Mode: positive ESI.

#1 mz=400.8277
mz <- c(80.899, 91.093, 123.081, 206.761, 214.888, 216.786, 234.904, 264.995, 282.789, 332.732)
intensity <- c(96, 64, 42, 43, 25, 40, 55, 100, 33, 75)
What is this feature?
Likely inorganic or metal-containing ion. Confidence 0.65. Elutes at 5.9 min.

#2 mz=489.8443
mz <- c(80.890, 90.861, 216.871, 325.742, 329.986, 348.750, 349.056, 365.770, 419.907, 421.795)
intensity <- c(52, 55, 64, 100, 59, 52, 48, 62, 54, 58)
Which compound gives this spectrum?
Likely inorganic or metal-containing ion. Confidence 0.65. Elutes at 5.9 min.

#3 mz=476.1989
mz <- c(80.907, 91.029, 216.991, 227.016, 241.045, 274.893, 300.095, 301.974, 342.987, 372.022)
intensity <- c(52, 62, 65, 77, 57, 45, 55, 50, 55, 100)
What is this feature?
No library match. Formula: undetermined. Elutes at 5.9 min.

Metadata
Organism: Homo sapiens
Acquired on: Orbitrap Eclipse
This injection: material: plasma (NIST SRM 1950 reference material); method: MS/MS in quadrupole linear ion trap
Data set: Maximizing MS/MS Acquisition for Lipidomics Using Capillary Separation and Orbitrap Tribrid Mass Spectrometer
